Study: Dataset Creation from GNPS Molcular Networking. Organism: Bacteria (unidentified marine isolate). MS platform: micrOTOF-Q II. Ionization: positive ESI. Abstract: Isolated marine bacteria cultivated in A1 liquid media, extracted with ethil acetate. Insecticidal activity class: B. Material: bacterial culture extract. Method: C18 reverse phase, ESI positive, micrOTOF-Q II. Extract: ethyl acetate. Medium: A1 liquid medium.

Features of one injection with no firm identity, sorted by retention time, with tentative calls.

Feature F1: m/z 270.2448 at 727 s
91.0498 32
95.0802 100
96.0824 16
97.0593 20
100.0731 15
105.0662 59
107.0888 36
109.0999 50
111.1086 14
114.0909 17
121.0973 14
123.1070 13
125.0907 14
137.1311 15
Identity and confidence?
Best ion formula, uncertain: C16H32NO2+. Some main peaks are unassigned, so the spectrum may be mixed.

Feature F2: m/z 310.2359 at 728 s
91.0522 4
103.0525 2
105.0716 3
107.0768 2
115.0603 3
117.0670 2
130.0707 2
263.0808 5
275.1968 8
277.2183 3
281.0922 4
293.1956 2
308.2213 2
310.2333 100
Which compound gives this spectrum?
Best ion formula, uncertain: C16H33NNaO3+. This ion alone may not settle the call.

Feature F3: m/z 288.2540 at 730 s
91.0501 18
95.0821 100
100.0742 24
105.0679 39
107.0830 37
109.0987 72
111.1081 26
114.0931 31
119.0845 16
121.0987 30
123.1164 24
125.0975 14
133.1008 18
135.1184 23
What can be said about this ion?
Likely formula C16H33NO3 ([M+H]+, ion C16H34NO3+). Some main peaks are unassigned, so the spectrum may be mixed.

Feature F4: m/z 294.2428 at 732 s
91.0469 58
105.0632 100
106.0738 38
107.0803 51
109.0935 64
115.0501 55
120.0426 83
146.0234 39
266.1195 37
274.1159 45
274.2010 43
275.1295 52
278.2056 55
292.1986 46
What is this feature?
No confident formula. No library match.

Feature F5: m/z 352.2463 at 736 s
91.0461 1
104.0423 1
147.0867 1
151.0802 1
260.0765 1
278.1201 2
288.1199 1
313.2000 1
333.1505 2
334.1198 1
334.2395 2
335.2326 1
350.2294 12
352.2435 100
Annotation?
Tentative formulas, best first: C20H34NO4+, score 0.65. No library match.

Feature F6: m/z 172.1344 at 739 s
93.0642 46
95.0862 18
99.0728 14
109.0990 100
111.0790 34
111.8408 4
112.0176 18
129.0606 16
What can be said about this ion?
Best ion formula, uncertain: C9H18NO2+. Confidence 0.73.
Peak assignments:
- 95.0862 C7H11+ loss of C2H7NO2
- 109.0990 C8H13+ loss of CH5NO2
- 111.0790 C7H11O+ loss of C2H7NO

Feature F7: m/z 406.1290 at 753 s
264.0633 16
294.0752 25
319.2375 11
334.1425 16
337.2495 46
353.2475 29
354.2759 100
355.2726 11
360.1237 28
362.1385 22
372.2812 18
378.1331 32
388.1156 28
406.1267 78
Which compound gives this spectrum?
Mass differences fit H2O to 388.1156, CO to 378.1331, CO2 to 362.1385, CH2O2 to 360.1237. No confident formula. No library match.

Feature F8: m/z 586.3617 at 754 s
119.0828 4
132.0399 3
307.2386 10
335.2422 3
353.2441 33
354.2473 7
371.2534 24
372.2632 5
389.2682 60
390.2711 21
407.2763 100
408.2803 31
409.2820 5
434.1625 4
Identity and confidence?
Best ion formula, uncertain: C30H52NO10+. Confidence 0.51.
Peak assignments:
- 307.2386 C23H31+
- 389.2682 C24H37O4+ loss of C6H15NO6
- 407.2763 C24H39O5+ loss of C6H13NO5

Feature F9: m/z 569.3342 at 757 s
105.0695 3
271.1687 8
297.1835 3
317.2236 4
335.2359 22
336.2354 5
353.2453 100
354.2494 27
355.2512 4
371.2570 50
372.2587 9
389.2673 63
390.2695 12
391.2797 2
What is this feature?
Likely formula C30H48O10 ([M+H]+, ion C30H49O10+).

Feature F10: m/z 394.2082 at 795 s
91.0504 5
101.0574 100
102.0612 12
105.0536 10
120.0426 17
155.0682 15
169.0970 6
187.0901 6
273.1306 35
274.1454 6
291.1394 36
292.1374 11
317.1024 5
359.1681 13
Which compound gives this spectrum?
Mass differences fit H2O + NH3 to 359.1681. By mass alone: 105.0536 C4H9O3+. No confident formula. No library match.

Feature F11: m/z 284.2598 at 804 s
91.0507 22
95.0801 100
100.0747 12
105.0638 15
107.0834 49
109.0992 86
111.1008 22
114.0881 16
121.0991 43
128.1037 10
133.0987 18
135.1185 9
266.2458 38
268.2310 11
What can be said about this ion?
Best ion formula, uncertain: C17H34NO2+. Confidence 0.86.
Peak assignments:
- 100.0747 C5H10NO+ loss of C12H24O
- 107.0834 C8H11+ loss of C9H23NO2
- 109.0992 C8H13+ loss of C9H21NO2
- 121.0991 C9H13+ loss of C8H21NO2
- 133.0987 C10H13+ loss of C7H21NO2
- 266.2458 C17H32NO+ loss of H2O

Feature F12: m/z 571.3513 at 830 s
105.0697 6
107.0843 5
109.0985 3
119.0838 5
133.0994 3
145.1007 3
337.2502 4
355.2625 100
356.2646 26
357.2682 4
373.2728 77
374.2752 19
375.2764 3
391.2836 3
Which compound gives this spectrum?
The ion is C30H51O10+. Some main peaks are unassigned, so the spectrum may be mixed.

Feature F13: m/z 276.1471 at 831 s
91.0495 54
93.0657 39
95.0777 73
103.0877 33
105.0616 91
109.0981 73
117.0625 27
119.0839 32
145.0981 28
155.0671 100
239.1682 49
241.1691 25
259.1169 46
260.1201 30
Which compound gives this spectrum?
Mass differences fit NH3 to 259.1169. By mass alone: 103.0877 C4H11N2O+. No confident formula. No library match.

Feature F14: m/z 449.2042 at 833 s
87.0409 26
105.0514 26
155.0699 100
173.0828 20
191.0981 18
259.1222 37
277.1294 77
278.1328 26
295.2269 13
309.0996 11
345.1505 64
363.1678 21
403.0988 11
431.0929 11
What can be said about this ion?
Likely formula C20H32O11 ([M+H]+, ion C20H33O11+). This scan alone may not settle the call. Confidence 0.70.
Peak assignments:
- 155.0699 C8H11O3+
- 277.1294 C12H21O7+ loss of C8H12O4
- 345.1505 C16H25O8+ loss of C4H8O3
Structure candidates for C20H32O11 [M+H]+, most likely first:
- CC(O)CC(=O)OC(C)CC(=O)OC(C)CC(=O)OC(C)CC(=O)OC(C)CC(=O)O: 0.24
- CCC(O)C(=O)OC(CC)C(=O)OC(CC)C(=O)OC(CC)C(=O)OC(CC)C(=O)O: 0.04
- none of these: 0.72

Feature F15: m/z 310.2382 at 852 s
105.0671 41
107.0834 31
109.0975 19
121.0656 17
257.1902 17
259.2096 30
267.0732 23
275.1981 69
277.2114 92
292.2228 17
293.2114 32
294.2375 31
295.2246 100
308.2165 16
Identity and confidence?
Best ion formula, uncertain: C18H32NO3+.

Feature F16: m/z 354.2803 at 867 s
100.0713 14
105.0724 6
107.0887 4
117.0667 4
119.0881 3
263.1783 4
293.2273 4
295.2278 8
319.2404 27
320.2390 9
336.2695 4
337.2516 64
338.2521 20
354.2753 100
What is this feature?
Best ion formula, uncertain: C24H36NO+. Confidence 0.64.
Peak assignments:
- 293.2273 C22H29+ loss of C2H7NO
- 319.2404 C24H31+ loss of H2O + NH3
- 320.2390 C23H30N+ loss of CH6O
- 336.2695 C24H34N+ loss of H2O
- 337.2516 C24H33O+ loss of NH3
- 354.2753 C24H36NO+ precursor
Structure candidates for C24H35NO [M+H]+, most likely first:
- CC12CCCC3CC(C4CCCC(Cc5ccccc5)C4)(CC(N)C31)O2 (in silico): 0.09
- C=C1CCC2C(C3CC(C)CC13)C2(C(N)C=O)C1C=CC2CCCC2C1: 0.06
- CC1(C)OC2(C3CC(c4ccccc4)CC4(CCC4)C3)CCC1C(N)C2 (in silico): 0.03
- none of these: 0.82

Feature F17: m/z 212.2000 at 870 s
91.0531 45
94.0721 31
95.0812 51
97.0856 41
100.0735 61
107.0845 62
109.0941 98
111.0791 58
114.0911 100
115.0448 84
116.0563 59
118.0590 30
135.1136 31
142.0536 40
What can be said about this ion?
Best ion formula, uncertain: C13H26NO+. Some main peaks are unassigned, so the spectrum may be mixed.

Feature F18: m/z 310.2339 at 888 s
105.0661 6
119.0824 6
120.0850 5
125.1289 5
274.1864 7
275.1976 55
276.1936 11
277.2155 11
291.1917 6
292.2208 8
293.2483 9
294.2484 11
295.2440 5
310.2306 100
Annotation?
Mass differences fit H2O to 292.2208, H2O + NH3 to 275.1976. No confident formula. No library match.

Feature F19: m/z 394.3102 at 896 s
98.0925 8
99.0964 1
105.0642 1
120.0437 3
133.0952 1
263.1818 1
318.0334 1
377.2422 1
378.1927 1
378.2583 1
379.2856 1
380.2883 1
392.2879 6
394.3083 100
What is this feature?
Best ion formula, uncertain: C27H40NO+. This scan alone may not settle the call.

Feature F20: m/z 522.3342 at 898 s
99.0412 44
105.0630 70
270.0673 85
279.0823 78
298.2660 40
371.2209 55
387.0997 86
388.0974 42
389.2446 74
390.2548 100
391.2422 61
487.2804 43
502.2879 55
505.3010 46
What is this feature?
Mass differences fit NH3 to 505.3010. No confident formula. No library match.

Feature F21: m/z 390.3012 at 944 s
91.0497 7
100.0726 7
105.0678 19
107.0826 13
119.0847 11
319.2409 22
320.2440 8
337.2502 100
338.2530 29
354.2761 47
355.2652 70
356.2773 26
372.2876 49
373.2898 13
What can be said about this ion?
Mass differences fit H2O to 372.2876, H2O + NH3 to 355.2652, 2 H2O to 354.2761. Tentative formulas, best first: C24H40NO3+, score 0.94. Under C24H40NO3+: peaks explained: 372.2876 C24H38NO2+, 355.2652 C24H35O2+, 354.2761 C24H36NO+, 337.2502 C24H33O+, 319.2409 C24H31+, 119.0847 C9H11+, 105.0678 C8H9+. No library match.

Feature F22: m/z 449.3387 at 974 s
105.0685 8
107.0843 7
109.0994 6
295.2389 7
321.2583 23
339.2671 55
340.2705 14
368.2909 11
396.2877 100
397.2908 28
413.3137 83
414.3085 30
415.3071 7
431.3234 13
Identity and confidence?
Likely formula C26H44N2O4 ([M+H]+, ion C26H45N2O4+). Confidence 0.76.
Peak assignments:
- 105.0685 C8H9+
- 107.0843 C8H11+
- 109.0994 C8H13+
- 295.2389 C17H31N2O2+ loss of C9H14O2
- 321.2583 C24H33+ loss of C2H12N2O4
- 339.2671 C24H35O+ loss of C2H10N2O3
- 368.2909 C25H38NO+ loss of CH7NO3
- 396.2877 C26H38NO2+ loss of 2 H2O + NH3
- 413.3137 C26H41N2O2+ loss of 2 H2O
- 431.3234 C26H43N2O3+ loss of H2O

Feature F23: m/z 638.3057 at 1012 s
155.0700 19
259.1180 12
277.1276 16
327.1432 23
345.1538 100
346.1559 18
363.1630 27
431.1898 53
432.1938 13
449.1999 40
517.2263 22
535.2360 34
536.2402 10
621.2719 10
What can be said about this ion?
Likely CC(O)CC(=O)OC(C)CC(=O)OC(C)CC(=O)OC(C)CC(=O)OC(C)CC(=O)OC(C)CC(=O)OC(C)CC(=O)O (C28H44O15, [M+NH4]+). Confidence 0.74.
Peak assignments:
- 155.0700 C8H11O3+
- 259.1180 C12H19O6+
- 277.1276 C12H21O7+
- 327.1432 C16H23O7+
- 345.1538 C16H25O8+
- 363.1630 C16H27O9+
- 431.1898 C20H31O10+
- 449.1999 C20H33O11+ loss of C8H15NO4
- 517.2263 C24H37O12+ loss of C4H11NO3
- 535.2360 C24H39O13+ loss of C4H9NO2
- 621.2719 C28H45O15+ loss of NH3
Structure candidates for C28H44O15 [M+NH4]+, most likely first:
- CC(O)CC(=O)OC(C)CC(=O)OC(C)CC(=O)OC(C)CC(=O)OC(C)CC(=O)OC(C)CC(=O)OC(C)CC(=O)O: 0.74
- none of these: 0.26

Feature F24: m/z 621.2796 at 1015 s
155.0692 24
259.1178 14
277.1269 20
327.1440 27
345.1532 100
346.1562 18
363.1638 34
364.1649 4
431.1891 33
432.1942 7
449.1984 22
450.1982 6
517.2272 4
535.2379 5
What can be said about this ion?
Best ion formula, uncertain: C28H45O15+. Confidence 0.51.
Peak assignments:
- 155.0692 C8H11O3+
- 259.1178 C12H19O6+
- 277.1269 C12H21O7+
- 327.1440 C16H23O7+
- 345.1532 C16H25O8+
- 363.1638 C16H27O9+
- 431.1891 C20H31O10+ loss of C8H14O5
- 449.1984 C20H33O11+ loss of C8H12O4
- 517.2272 C24H37O12+ loss of C4H8O3
- 535.2379 C24H39O13+ loss of C4H6O2

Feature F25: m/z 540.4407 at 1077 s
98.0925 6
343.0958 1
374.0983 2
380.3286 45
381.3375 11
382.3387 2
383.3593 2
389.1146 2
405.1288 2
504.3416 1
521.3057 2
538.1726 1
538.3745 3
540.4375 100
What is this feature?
Tentative formulas, best first: C35H58NO3+, score 0.19. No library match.

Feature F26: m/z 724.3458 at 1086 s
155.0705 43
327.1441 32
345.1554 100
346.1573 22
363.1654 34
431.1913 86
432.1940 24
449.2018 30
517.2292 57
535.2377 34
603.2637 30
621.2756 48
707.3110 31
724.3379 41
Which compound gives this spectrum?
Mass differences fit NH3 to 707.3110. No confident formula. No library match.

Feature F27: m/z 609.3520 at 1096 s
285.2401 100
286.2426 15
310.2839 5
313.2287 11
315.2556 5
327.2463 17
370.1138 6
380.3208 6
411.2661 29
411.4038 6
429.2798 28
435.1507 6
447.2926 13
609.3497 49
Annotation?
Mass differences fit C6H10O5 to 447.2926, C12H20O10 to 285.2401. No confident formula. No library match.

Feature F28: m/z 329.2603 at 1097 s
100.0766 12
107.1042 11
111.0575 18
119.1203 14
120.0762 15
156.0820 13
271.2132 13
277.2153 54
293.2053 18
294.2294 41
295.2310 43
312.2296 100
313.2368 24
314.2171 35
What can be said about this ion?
Mass differences fit NH3 to 312.2296. No confident formula. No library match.

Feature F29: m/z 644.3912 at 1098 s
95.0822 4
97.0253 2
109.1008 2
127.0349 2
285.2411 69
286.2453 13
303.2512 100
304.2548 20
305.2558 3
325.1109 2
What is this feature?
Best ion formula, uncertain: C29H58NO14+.
Peak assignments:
- 285.2411 C17H33O3+
- 303.2512 C17H35O4+
